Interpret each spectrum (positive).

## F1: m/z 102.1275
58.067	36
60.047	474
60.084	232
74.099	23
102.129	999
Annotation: Tentative composition C6H16N+. RT = 70 s

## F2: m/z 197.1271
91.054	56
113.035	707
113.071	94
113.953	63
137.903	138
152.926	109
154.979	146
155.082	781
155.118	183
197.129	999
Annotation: Tentative composition C10H17N2O2+. A better scan would help confirm this. RT = 71 s.
Fragment ions: m/z 91.054 C7H7+; m/z 113.035 C4H5N2O2+ (loss of C6H12); m/z 113.071 C5H9N2O+ (loss of C5H8O); m/z 155.082 C7H11N2O2+ (loss of C3H6); m/z 155.118 C8H15N2O+ (loss of C2H2O); m/z 197.129 C10H17N2O2+ (precursor)

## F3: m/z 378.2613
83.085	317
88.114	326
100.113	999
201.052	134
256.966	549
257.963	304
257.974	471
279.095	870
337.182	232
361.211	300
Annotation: Fragments with one fitting formula: 83.085 C6H11+. RT = 71 s

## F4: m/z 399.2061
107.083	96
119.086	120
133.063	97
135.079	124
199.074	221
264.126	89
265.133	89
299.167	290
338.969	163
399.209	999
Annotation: Fragments with one fitting formula: 119.086 C9H11+. RT = 71 s

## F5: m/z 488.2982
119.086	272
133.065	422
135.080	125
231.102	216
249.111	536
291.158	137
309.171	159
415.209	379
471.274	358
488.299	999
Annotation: Tentative composition C28H42NO6+. RT = 72 s.
Fragment ions: m/z 119.086 C9H11+; m/z 133.065 C9H9O+; m/z 135.080 C9H11O+; m/z 231.102 C14H15O3+; m/z 249.111 C14H17O4+; m/z 309.171 C17H25O5+; m/z 471.274 C28H39O6+ (loss of NH3); m/z 488.299 C28H42NO6+ (precursor)

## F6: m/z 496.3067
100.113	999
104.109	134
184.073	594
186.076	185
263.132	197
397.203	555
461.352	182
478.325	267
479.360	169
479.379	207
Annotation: Fragments with one fitting formula: 100.113 C6H14N+. RT = 72 s

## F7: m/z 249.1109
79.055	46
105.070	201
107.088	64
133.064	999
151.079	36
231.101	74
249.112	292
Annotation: The ion is C14H17O4+. A better scan would help confirm this. RT = 73 s

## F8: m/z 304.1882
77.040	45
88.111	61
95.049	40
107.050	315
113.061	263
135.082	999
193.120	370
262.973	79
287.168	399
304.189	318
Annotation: Tentative composition C18H26NO3+. RT = 73 s.
Fragment ions: m/z 107.050 C7H7O+; m/z 113.061 C6H9O2+; m/z 135.082 C9H11O+; m/z 304.189 C18H26NO3+ (precursor)
Structure candidates for C18H22O3 [M+NH4]+, most likely first: 4-[2-[4-(2-hydroxypropoxy)phenyl]propan-2-yl]phenol, CC(O)COc1ccc(C(C)(C)c2ccc(O)cc2)cc1, p=0.18; not listed, p=0.82

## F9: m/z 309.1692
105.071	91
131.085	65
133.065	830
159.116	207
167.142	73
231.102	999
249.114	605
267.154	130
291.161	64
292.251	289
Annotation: Tentative composition C17H25O5+. RT = 73 s.
Fragment ions: m/z 105.071 C8H9+; m/z 133.065 C9H9O+; m/z 231.102 C14H15O3+ (loss of C3H10O2); m/z 249.114 C14H17O4+ (loss of C3H8O); m/z 291.161 C17H23O4+ (loss of H2O)

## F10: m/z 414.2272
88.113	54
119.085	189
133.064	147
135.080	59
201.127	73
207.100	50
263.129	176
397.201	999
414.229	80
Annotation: Ion C24H32NO5+, likely [M+NH4]+ of C24H28O5; structure open. RT = 74 s.
Fragment ions: m/z 119.085 C9H11+; m/z 133.064 C9H9O+; m/z 135.080 C9H11O+; m/z 201.127 C14H17O+; m/z 263.129 C15H19O4+; m/z 397.201 C24H29O5+ (loss of NH3); m/z 414.229 C24H32NO5+ (precursor)

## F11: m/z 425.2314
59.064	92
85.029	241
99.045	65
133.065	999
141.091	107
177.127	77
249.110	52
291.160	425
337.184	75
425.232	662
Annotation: Fragments with one fitting formula: 99.045 C5H7O2+, 85.029 C4H5O2+. RT = 74 s

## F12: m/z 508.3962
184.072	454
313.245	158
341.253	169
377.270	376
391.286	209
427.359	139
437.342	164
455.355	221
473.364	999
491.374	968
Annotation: Losses from the precursor: NH3 to 491.374. RT = 74 s

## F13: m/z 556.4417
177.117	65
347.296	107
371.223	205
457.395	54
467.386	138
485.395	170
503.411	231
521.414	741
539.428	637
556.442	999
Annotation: Tentative composition C28H62NO9+. A better scan would help confirm this. RT = 75 s

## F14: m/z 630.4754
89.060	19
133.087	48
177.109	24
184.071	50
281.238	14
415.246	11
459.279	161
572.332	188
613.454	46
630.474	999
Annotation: Losses from the precursor: NH3 to 613.454. Fragments with one fitting formula: 133.087 C6H13O3+, 89.060 C4H9O2+. Often a marker: 133.087 (polyethylene glycol unit); isomers are possible. RT = 75 s

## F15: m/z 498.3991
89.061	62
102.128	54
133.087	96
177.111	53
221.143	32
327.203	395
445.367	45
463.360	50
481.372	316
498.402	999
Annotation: Tentative composition C25H56NO8+. Likely class: Organooxygen compounds. A better scan would help confirm this. RT = 76 s.
Fragment ions: m/z 133.087 C6H13O3+; m/z 327.203 C14H31O8+; m/z 481.372 C25H53O8+ (loss of NH3); m/z 498.402 C25H56NO8+ (precursor)
Structure candidates for C25H52O8 [M+NH4]+, most likely first: CCCCCCCCCC(C)OCCOCCOCCOCCOCCOCCOCCO (in silico), p=0.08; CCCCCCCCCCCOCCOCCOCCOCCOCCOCCOCCO, p=0.07; not listed, p=0.85

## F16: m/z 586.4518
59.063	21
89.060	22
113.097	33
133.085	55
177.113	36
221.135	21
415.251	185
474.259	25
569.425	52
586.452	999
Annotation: Fragments with one fitting formula: 113.097 C7H13O+, 89.060 C4H9O2+. RT = 77 s

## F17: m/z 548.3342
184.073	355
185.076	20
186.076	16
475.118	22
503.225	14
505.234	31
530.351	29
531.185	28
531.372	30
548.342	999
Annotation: Formula candidates: C27H51NO8P+ 0.10. RT = 84 s

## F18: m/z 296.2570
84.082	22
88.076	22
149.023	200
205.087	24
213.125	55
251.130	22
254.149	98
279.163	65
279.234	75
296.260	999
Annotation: Tentative composition C18H34NO2+. A better scan would help confirm this. RT = 86 s

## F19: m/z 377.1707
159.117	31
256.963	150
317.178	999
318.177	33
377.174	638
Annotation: Ion C22H26NaO4+, likely [M+Na]+ of C22H26O4; structure open. Another ion of the same compound would help confirm this. RT = 86 s.
Fragment ions: m/z 317.178 C19H25O4+ (loss of C3HNa); m/z 377.174 C22H26NaO4+ (precursor)

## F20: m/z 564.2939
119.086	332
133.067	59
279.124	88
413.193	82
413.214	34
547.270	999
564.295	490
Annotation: Tentative composition C33H42NO7+. RT = 87 s.
Fragment ions: m/z 119.086 C9H11+; m/z 279.124 C15H19O5+; m/z 547.270 C33H39O7+ (loss of NH3); m/z 564.295 C33H42NO7+ (precursor)

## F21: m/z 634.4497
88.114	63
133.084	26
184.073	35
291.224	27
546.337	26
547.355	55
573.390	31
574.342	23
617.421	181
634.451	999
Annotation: The ion is C33H64NO10+. A better scan would help confirm this. RT = 88 s

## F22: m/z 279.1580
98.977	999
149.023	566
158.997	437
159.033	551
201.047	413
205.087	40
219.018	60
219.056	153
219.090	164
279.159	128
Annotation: Probably not a sample metabolite as such: calcium adduct ion, CaC10H27N2O4+. RT = 88 s

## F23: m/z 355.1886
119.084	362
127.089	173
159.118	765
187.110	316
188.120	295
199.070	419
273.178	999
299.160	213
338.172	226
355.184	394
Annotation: The ion is C22H27O4+. Another ion of the same compound would help confirm this. RT = 88 s

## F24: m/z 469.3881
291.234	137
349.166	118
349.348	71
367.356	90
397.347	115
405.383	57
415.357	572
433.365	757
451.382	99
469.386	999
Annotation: Losses from the precursor: H2O to 451.382, 3 H2O to 415.357. RT = 89 s

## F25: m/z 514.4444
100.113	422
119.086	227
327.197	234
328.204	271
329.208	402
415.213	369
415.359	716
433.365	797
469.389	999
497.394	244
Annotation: Losses from the precursor: C2H7N to 469.389. Fragments with one fitting formula: 119.086 C9H11+, 100.113 C6H14N+. RT = 89 s

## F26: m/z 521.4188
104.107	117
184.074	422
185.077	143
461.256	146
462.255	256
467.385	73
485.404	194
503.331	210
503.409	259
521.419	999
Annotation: Fragments with one fitting formula: 104.107 C5H14NO+. Often a marker: 104.107 (choline); isomers are possible. RT = 90 s

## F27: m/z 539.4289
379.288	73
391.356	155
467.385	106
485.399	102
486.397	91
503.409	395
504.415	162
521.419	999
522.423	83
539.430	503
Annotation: Ion C32H59O6+, likely [M+H]+ of C32H58O6; structure open. RT = 92 s.
Fragment ions: m/z 391.356 C26H47O2+; m/z 485.399 C32H53O3+ (loss of 3 H2O); m/z 503.409 C32H55O4+ (loss of 2 H2O); m/z 521.419 C32H57O5+ (loss of H2O); m/z 539.430 C32H59O6+ (precursor)
Structure candidates for C32H58O6 [M+H]+, most likely first: 13,20-dioxodotriacontanedioic acid, O=C(O)CCCCCCCCCCCC(=O)CCCCCCC(=O)CCCCCCCCCCCC(=O)O, p=0.11; not listed, p=0.89

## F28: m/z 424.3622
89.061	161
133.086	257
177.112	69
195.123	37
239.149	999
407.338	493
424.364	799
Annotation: Likely Laureth-5, CCCCCCCCCCCCOCCOCCOCCOCCOCCO or a close isomer (C22H46O6, [M+NH4]+). Likely class: Organooxygen compounds. RT = 101 s.
Fragment ions: m/z 239.149 C10H23O6+; m/z 407.338 C22H47O6+ (loss of NH3); m/z 424.364 C22H50NO6+ (precursor)
Structure candidates for C22H46O6 [M+NH4]+, most likely first: Laureth-5, CCCCCCCCCCCCOCCOCCOCCOCCOCCO, p=0.78; CCCCCCCCCCC(C)OCCOCCOCCOCCOCCO, p=0.04; not listed, p=0.18

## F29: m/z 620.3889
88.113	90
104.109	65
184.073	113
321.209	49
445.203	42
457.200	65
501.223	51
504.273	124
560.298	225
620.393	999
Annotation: Tentative composition C31H59NO9P+. RT = 103 s

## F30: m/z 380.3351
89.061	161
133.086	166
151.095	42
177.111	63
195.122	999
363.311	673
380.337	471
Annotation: Likely 3,6,9,12-Tetraoxatetracosan-1-ol, CCCCCCCCCCCCOCCOCCOCCOCCO or a close isomer (C20H42O5, [M+NH4]+). Likely class: Organooxygen compounds. RT = 104 s.
Fragment ions: m/z 195.122 C8H19O5+; m/z 363.311 C20H43O5+ (loss of NH3); m/z 380.337 C20H46NO5+ (precursor)
Structure candidates for C20H42O5 [M+NH4]+, most likely first: 3,6,9,12-Tetraoxatetracosan-1-ol, CCCCCCCCCCCCOCCOCCOCCOCCO, p=0.79; 2-[2-[2-[2-(3-methylundecoxy)ethoxy]ethoxy]ethoxy]ethanol, CCCCCCCCC(C)CCOCCOCCOCCOCCO, p=0.04; not listed, p=0.17

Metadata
Source: Homo sapiens
Study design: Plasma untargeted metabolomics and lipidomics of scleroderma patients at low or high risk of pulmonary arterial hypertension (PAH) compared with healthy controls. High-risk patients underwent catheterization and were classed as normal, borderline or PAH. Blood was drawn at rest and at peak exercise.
This injection: clinical group: scleroderma, low risk of PAH; method: reversed-phase LC-MS, positive mode, QTOF; treatment: peak exercise; material: plasma
Study: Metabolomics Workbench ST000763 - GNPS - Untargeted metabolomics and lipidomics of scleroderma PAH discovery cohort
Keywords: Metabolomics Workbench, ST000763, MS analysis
